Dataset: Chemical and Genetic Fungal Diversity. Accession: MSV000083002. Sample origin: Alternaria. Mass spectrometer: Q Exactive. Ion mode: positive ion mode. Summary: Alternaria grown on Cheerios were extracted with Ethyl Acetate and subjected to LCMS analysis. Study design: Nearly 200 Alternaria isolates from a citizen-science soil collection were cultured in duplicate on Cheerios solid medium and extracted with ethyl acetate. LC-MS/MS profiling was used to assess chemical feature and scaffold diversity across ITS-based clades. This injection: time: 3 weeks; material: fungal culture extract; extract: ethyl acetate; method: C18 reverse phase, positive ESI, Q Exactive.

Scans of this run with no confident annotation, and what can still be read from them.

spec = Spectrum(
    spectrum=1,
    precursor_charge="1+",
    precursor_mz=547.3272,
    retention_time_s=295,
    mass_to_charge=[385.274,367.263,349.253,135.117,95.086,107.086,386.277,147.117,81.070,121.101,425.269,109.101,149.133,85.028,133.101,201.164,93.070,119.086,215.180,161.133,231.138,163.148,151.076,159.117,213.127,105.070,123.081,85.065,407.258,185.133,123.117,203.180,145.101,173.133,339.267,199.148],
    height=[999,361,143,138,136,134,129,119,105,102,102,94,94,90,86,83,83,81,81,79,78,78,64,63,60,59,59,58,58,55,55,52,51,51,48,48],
    assignment=["C25H37O3+ (loss of C6H10O5)","C25H35O2+ (loss of C6H12O6)","C25H33O+ (loss of C6H14O7)","C10H15+","C7H11+","C8H11+","","C11H15+","C6H9+","C9H13+","C27H37O4+ (loss of C4H10O4)","C8H13+","C11H17+","C4H5O2+","C10H13+","C15H21+","C7H9+","C9H11+","C16H23+","C12H17+","C15H19O2+","C12H19+","C9H11O2+","C12H15+","C15H17O+","C8H9+","C8H11O+","C5H9O+","","C14H17+","C9H15+","C15H23+","C11H13+","C13H17+","C24H35O+","C15H19+"]
)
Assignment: C31H47O8+; most likely C31H46O8 as [M+H]+. No structure assigned.

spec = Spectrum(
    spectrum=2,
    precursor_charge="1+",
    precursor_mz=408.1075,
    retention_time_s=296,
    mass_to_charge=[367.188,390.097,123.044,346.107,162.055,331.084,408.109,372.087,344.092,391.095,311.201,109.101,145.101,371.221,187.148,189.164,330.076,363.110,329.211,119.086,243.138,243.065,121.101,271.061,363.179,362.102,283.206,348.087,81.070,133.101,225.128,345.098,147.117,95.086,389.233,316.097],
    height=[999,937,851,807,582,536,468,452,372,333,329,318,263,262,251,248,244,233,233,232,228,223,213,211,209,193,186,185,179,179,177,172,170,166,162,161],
    assignment=["","C22H16NO6+ (loss of H2O)","C7H7O2+","C21H16NO4+ (loss of CH2O3)","C9H8NO2+","C20H13NO4+•","precursor","C22H14NO5+ (loss of 2 H2O)","C21H14NO4+ (loss of CH2O2 + H2O)","","","","","","","","C20H12NO4+ (loss of C2H6O3)","C21H17NO5+•","","C9H11+","","C14H11O4+ (loss of C8H7NO3)","","C15H11O5+ (loss of C7H7NO2)","","C21H16NO5+ (loss of CH2O2)","","C20H14NO5+ (loss of C2H4O2)","C6H9+","","","","","","","C20H14NO3+ (loss of C2H4O4)"]
)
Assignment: C22H18NO7+; most likely C22H17NO7 as [M+H]+. No structure assigned.

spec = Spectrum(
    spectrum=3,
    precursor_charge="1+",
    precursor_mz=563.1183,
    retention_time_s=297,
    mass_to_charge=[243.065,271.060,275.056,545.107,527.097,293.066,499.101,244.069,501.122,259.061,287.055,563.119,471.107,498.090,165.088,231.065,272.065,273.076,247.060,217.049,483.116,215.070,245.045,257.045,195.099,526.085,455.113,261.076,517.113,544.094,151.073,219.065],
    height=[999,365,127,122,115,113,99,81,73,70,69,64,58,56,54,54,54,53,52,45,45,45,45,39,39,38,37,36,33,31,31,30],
    assignment=["C14H11O4+","C15H11O5+","","C29H21O11+ (loss of H2O)","C29H19O10+ (loss of 2 H2O)","C14H13O7+","C28H19O9+ (loss of CH2O2 + H2O)","","","C14H11O5+","C15H11O6+","precursor","C27H19O8+ (loss of C2H4O4)","","","C13H11O4+","","C15H13O5+","C13H11O5+","C12H9O4+","","C13H11O3+","C13H9O5+","","","","","","","","",""]
)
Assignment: Tentative composition C29H23O12+.

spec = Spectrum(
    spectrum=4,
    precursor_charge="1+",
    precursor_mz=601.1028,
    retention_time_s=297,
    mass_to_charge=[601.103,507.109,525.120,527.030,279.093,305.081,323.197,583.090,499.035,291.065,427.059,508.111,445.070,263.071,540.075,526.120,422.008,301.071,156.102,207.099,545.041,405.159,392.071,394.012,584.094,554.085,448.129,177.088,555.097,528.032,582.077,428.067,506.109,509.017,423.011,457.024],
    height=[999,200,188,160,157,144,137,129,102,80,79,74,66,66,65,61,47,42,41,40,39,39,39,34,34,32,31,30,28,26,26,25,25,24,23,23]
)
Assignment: Precursor loses CH2O2 to 555.097, C4H8 to 545.041. By mass alone: 156.102 C8H14NO2+.

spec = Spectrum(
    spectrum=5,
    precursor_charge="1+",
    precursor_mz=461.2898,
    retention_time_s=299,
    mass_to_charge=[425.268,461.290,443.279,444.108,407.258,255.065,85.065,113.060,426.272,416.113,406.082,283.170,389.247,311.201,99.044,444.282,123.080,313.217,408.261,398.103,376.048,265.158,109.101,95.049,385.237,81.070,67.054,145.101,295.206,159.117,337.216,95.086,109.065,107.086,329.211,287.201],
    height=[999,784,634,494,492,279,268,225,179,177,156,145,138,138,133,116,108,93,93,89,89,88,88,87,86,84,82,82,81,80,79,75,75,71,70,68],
    assignment=["C27H37O4+ (loss of 2 H2O)","precursor","C27H39O5+ (loss of H2O)","","C27H35O3+ (loss of 3 H2O)","","C5H9O+","C6H9O2+","","","","C19H23O2+ (loss of C8H18O4)","C27H33O2+ (loss of H8O4)","C21H27O2+ (loss of C6H14O4)","C5H7O2+","","C8H11O+","C21H29O2+ (loss of C6H12O4)","","","","","C8H13+","C6H7O+","C24H33O4+ (loss of C3H8O2)","C6H9+","C5H7+","C11H13+","C21H27O+ (loss of C6H14O5)","C12H15+","","C7H11+","C7H9O+","C8H11+","C21H29O3+ (loss of C6H12O3)","C19H27O2+ (loss of C8H14O4)"]
)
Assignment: C27H41O6+; most likely C27H40O6 as [M+H]+. No structure assigned.

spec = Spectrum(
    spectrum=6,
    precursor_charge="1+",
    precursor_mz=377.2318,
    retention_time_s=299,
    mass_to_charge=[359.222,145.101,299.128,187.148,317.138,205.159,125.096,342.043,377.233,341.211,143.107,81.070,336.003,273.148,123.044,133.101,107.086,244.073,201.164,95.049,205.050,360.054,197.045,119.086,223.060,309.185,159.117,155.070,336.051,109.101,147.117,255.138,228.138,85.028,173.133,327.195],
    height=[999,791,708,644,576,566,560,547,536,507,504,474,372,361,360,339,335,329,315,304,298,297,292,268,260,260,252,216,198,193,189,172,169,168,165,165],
    assignment=["C22H31O4+ (loss of H2O)","C11H13+","","C14H19+ (loss of C8H14O5)","","C14H21O+ (loss of C8H12O4)","C8H13O+","","precursor","C22H29O3+ (loss of 2 H2O)","C8H15O2+","C6H9+","","C17H21O3+ (loss of C5H12O2)","C7H7O2+","C10H13+","C8H11+","","C15H21+ (loss of C7H12O5)","C6H7O+","C11H9O4+ (loss of C11H24O)","","C9H9O5+ (loss of C13H24)","C9H11+","C11H11O5+ (loss of C11H22)","C21H25O2+ (loss of CH8O3)","C12H15+","C8H11O3+","","C8H13+","C11H15+","","","C4H5O2+","C13H17+","C21H27O3+ (loss of CH6O2)"]
)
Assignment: C22H33O5+; most likely C22H32O5 as [M+H]+. No structure assigned.

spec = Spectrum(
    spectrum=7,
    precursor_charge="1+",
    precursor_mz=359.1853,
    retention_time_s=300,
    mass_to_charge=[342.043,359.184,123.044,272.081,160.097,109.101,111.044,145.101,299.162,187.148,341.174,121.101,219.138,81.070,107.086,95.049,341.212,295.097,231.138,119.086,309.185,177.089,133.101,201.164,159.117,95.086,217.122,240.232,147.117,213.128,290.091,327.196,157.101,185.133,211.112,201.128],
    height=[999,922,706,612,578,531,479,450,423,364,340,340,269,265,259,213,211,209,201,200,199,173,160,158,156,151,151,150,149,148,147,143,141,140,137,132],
    assignment=["","precursor","C7H7O2+","","","C8H13+","C6H7O2+","C11H13+","","C14H19+ (loss of C7H8O5)","C21H25O4+ (loss of H2O)","C9H13+","C14H19O2+ (loss of C7H8O3)","C6H9+","C8H11+","C6H7O+","","","C15H19O2+ (loss of C6H8O3)","C9H11+","","","C10H13+","C15H21+ (loss of C6H6O5)","C12H15+","C7H11+","C14H17O2+ (loss of C7H10O3)","","C11H15+","C15H17O+ (loss of C6H10O4)","","","C12H13+","C14H17+ (loss of C7H10O5)","C15H15O+ (loss of C6H12O4)","C14H17O+ (loss of C7H10O4)"]
)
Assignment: C21H27O5+; most likely C21H26O5 as [M+H]+. No structure assigned. A better scan would help confirm this.
Candidates, with the chance of each: CC(C=O)=CCCC(C)C1=CCC2(C)OC3=C(CC12)C(=O)C(=O)CC3O as [M+H]+ (in silico): 0.09; CC1CC2=C(CC3C(C)(CCC4(O)C(C)(C)C5OC5C(=O)C34C)O2)C(=O)O1 as [M+H-H2O]+: 0.03; something else: 0.88

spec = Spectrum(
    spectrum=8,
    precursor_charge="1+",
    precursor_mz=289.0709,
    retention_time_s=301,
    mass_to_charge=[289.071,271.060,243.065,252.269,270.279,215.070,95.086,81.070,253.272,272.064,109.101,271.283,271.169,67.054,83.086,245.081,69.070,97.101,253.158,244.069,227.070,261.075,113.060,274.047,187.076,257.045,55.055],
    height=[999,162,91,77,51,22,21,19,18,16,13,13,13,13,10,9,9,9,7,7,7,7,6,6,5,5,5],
    assignment=["precursor","C15H11O5+ (loss of H2O)","C14H11O4+ (loss of CH2O2)","","","C13H11O3+ (loss of C2H2O3)","","","","","","","","C5H7+","","C14H13O4+ (loss of CO2)","","","","","C14H11O3+ (loss of CH2O3)","C14H13O5+ (loss of CO)","","","","",""]
)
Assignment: C15H13O6+; most likely C15H12O6 as [M+H]+. No structure assigned.

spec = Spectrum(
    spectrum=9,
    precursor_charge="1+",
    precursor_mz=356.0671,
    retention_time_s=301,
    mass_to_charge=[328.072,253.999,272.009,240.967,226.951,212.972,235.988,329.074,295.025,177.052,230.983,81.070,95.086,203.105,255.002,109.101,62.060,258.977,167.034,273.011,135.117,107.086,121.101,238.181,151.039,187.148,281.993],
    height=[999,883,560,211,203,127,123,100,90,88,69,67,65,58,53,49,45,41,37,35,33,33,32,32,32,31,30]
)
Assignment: Tentative composition C19H15O5S+. The selected precursor is its M+1 isotope peak.

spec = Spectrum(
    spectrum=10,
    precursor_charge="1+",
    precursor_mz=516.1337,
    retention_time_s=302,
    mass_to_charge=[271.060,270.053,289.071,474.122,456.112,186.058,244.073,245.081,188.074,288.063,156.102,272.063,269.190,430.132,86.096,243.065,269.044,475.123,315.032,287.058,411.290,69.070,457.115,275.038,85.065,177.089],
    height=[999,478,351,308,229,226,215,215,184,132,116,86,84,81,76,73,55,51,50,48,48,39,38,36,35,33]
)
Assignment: Formula candidates: C25H26NO9S+ 0.12. Precursor loses C2H4O2 to 456.112. By mass alone: 156.102 C8H14NO2+, 86.096 C5H12N+.

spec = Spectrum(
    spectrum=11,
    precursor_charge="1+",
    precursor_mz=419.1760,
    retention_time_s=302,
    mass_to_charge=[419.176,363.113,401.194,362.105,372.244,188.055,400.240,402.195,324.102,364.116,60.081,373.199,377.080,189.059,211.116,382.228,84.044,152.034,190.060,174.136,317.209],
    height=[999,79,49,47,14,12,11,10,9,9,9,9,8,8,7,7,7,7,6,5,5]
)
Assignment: Precursor loses C4H8 to 363.113. By mass alone: 84.044 C4H6NO+, 60.081 C3H10N+.

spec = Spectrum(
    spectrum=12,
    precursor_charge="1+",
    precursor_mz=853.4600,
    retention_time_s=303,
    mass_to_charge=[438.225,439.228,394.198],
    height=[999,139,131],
    assignment=["C24H33NNaO5+","","C22H29NNaO4+"]
)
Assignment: Tentative composition C48H66N2NaO10+. This ion alone may not settle the call.

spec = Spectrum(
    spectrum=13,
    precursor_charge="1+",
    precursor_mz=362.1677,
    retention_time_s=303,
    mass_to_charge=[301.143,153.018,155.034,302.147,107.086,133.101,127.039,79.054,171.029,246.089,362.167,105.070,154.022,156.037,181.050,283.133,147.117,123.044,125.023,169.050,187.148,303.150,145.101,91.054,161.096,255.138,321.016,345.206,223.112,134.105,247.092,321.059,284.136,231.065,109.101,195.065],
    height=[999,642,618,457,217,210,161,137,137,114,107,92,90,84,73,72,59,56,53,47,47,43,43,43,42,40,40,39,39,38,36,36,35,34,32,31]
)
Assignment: Tentative composition C20H25O6+. The selected precursor is its M+1 isotope peak.

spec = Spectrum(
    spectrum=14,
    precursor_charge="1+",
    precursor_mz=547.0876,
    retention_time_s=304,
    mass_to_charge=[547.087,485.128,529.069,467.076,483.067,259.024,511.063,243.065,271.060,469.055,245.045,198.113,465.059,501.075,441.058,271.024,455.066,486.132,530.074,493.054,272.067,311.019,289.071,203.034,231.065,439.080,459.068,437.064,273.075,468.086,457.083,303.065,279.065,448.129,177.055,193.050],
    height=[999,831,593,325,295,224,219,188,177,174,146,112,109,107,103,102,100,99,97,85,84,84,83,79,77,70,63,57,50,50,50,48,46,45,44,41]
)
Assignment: Composition C28H19O12+; not identified further. A better scan would help confirm this.

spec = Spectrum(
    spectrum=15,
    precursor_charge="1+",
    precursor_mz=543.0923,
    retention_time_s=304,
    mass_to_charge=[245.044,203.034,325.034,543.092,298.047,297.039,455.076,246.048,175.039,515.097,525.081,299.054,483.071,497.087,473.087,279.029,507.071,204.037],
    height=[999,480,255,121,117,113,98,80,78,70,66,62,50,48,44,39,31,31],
    assignment=["C13H9O5+","C11H7O4+","C17H9O7+","precursor","C16H10O6+•","C16H9O6+","C26H15O8+ (loss of C3H4O3)","","C10H7O3+","C28H19O10+ (loss of CO)","C29H17O10+ (loss of H2O)","C16H11O6+","C27H15O9+ (loss of C2H4O2)","C28H17O9+ (loss of CH2O2)","C26H17O9+ (loss of C3H2O2)","","",""]
)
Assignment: C29H19O11+; most likely C29H18O11 as [M+H]+. No structure assigned.

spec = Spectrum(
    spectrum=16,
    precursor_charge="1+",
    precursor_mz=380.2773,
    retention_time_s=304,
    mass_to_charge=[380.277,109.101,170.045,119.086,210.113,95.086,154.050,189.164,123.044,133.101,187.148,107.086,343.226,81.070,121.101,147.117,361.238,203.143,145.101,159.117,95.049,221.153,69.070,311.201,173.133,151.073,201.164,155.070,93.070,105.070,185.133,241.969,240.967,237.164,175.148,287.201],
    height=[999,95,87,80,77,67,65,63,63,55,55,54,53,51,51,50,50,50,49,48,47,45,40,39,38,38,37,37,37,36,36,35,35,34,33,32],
    assignment=["precursor","C8H13+","","C9H11+","","C7H11+","","C14H21+ (loss of C6H18NNaO4)","C7H7O2+","C10H13+","C14H19+ (loss of C6H20NNaO4)","C8H11+","","C6H9+","C9H13+","C11H15+","","C14H19O+ (loss of C6H20NNaO3)","C11H13+","C12H15+","C6H7O+","","C5H9+","","C13H17+","C7H12NaO2+","C15H21+ (loss of C5H18NNaO4)","C8H11O3+","C7H9+","C8H9+","C14H17+ (loss of C6H22NNaO4)","","","","C13H19+",""]
)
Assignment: Tentative composition C20H39NNaO4+. This ion alone may not settle the call.
